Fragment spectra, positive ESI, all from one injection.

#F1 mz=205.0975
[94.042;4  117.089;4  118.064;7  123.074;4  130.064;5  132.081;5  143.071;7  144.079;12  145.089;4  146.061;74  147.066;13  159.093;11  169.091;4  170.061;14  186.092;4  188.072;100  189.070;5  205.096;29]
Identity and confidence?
Mass differences fit NH3 to 188.072, H2O + NH3 to 170.061. Ion formula C11H13N2O2+; adduct and structure open. A better scan would help confirm this. Retention 53 s.

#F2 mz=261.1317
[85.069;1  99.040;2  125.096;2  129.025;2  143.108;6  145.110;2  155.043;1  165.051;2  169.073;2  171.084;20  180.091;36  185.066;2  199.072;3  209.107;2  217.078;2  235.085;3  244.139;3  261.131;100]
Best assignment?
Tentative composition C10H22NaO6+. This ion alone may not settle the call. Retention 53 s.

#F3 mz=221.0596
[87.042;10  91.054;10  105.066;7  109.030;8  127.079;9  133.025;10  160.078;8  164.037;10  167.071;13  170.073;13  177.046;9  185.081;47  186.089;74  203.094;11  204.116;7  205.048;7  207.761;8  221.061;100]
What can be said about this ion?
No annotation. Retention 41 s.

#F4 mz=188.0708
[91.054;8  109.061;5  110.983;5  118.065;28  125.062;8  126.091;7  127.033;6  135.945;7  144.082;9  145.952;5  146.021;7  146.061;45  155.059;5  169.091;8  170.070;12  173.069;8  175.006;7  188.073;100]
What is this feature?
Mass differences fit C2H2O to 146.061, CO2 to 144.082. Small ions: 126.091 C7H12NO+, 118.065 C8H8N+, 91.054 C7H7+. Retention 57 s.

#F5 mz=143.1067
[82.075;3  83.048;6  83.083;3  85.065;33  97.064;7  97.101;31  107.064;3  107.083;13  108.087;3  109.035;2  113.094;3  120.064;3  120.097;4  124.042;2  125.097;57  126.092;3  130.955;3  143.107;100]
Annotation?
Mass differences fit CH2O2 to 97.101, C2H6O to 97.064. C8H15O2+; most likely C8H14O2 as [M+H]+. No structure assigned. A better scan would help confirm this. Retention 48 s.

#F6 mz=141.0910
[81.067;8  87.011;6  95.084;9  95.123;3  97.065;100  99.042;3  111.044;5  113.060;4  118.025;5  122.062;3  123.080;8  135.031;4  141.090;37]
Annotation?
Ion formula C8H13O2+; adduct and structure open. A better scan would help confirm this. Retention 38 s.

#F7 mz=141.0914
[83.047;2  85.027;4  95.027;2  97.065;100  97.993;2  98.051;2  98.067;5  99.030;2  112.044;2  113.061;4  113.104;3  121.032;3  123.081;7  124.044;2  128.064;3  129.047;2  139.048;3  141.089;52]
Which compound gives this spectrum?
Small ions: 123.081 C8H11O+, 97.065 C6H9O+. Formula candidates: C8H13O2+ (score 0.56, explains 30%). Retention 39 s.

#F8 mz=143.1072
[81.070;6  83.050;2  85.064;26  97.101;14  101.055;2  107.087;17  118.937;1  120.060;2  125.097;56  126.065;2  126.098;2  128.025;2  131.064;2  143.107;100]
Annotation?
Mass differences fit H2O to 125.097, 2 H2O to 107.087, CH2O2 to 97.101. Ion formula C8H15O2+; adduct and structure open. A better scan would help confirm this. Retention 49 s.

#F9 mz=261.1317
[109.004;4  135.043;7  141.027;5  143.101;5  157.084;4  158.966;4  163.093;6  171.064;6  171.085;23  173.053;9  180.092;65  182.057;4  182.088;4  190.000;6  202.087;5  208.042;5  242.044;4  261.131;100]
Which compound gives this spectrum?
Tentative composition C10H22NaO6+. This ion alone may not settle the call. Retention 51 s.

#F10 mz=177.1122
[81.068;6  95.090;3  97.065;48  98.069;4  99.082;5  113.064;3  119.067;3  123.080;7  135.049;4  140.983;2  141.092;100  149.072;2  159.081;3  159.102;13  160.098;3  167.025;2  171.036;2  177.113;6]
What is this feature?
Mass differences fit H2O to 159.102, 2 H2O to 141.092. C8H17O4+; most likely C8H16O4 as [M+H]+. No structure assigned. A better scan would help confirm this. Retention 41 s.

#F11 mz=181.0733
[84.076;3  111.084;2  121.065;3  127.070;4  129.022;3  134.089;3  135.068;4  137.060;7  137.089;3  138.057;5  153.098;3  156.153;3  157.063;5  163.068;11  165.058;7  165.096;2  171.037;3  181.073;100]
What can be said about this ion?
Mass differences fit CH2O2 to 135.068. Small ions: 121.065 C8H9O+. Retention 38 s.

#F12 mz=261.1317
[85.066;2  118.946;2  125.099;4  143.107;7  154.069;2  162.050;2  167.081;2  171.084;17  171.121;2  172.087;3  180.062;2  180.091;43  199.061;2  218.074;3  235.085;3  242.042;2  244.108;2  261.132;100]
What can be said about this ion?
Tentative composition C10H22NaO6+. This ion alone may not settle the call. Retention 52 s.

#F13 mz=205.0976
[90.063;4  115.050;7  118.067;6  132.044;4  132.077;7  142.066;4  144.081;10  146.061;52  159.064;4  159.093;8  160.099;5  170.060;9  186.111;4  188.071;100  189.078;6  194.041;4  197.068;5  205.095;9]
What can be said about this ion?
Mass differences fit NH3 to 188.071. Likely Tryptophan, NC(Cc1c[nH]c2ccccc12)C(=O)O (C11H12N2O2, [M+H]+). Likely class: Indoles and derivatives. A better scan would help confirm this. Retention 52 s.
Ranked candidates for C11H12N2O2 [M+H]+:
- Tryptophan, NC(Cc1c[nH]c2ccccc12)C(=O)O (87%)
- something else (13%)

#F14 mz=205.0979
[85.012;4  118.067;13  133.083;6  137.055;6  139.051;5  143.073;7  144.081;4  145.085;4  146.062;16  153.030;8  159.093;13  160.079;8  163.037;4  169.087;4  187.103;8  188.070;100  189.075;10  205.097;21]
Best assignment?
Mass differences fit NH3 to 188.070, CH2O2 to 159.093. Likely Tryptophan, NC(Cc1c[nH]c2ccccc12)C(=O)O (C11H12N2O2, [M+H]+). Likely class: Indoles and derivatives. A better scan would help confirm this. Retention 51 s.
Ranked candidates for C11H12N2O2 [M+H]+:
- Tryptophan, NC(Cc1c[nH]c2ccccc12)C(=O)O (77%)
- something else (23%)

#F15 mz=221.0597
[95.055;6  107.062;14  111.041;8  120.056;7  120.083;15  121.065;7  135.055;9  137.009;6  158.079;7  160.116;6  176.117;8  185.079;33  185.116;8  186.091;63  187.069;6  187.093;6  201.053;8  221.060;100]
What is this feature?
Mass differences fit HF to 201.053. Retention 40 s.

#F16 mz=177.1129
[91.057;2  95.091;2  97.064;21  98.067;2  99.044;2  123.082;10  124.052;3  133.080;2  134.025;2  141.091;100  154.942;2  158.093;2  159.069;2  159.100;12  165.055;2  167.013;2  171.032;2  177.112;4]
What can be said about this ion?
Mass differences fit 2 H2O to 141.091, 3 H2O to 123.082. C8H17O4+; most likely C8H16O4 as [M+H]+. No structure assigned. A better scan would help confirm this. Retention 40 s.

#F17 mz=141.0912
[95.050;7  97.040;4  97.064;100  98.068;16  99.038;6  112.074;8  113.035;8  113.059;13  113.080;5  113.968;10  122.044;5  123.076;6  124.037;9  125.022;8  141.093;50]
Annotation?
Mass differences fit C2H4 to 113.059. Ion formula C8H13O2+; adduct and structure open. A better scan would help confirm this. Retention 37 s.

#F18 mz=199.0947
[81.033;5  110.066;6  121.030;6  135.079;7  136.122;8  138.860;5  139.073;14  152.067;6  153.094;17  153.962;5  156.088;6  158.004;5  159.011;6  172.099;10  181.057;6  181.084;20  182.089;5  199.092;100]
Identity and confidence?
Mass differences fit H2O to 181.084, HNCO to 156.088, C2H4O2 to 139.073, CH2O2 + H2O to 135.079. Small ions: 81.033 C5H5O+. Retention 38 s.

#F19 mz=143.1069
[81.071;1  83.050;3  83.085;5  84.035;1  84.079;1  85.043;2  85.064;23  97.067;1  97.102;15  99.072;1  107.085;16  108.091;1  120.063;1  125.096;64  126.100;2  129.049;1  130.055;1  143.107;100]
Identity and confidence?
Mass differences fit H2O to 125.096, 2 H2O to 107.085, CH2O2 to 97.102. Fragment formulas: 125.096 C8H13O+, 107.085 C8H11+, 97.102 C7H13+, 85.064 C5H9O+. C8H15O2+; most likely C8H14O2 as [M+H]+. No structure assigned. Retention 51 s.

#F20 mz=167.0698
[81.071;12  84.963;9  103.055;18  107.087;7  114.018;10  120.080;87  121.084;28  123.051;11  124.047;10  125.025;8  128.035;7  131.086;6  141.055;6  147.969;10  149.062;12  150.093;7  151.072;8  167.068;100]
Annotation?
Small ions: 141.055 C7H9O3+. Retention 36 s.

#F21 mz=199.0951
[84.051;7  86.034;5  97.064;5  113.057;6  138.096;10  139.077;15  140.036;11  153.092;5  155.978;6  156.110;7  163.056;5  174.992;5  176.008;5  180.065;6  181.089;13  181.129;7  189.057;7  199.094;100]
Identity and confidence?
Tentative composition C8H16NaO4+. A better scan would help confirm this. Retention 39 s.

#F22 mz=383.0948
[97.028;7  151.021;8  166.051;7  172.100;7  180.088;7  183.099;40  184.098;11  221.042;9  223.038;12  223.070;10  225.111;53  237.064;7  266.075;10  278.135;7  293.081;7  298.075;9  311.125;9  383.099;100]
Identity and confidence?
Mass differences fit C6H10O5 to 221.042. Small ions: 97.028 C5H5O2+. Retention 53 s.

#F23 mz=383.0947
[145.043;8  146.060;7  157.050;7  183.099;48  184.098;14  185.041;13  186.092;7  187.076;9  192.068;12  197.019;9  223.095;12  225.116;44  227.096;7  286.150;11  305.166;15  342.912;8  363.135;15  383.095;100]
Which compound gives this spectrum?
Tentative composition C15H20NaO10+. A better scan would help confirm this. Retention 55 s.

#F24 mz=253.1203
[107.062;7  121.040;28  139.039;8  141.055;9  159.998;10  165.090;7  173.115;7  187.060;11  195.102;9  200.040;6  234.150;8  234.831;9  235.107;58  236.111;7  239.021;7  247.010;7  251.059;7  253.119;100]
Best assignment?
Mass differences fit C6H10O4 to 107.062. Retention 42 s.

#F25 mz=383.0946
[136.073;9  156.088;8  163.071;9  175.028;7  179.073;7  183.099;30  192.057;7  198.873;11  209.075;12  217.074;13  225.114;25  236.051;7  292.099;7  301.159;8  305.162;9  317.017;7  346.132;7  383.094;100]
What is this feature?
Tentative composition C15H20NaO10+. A better scan would help confirm this. Retention 53 s.
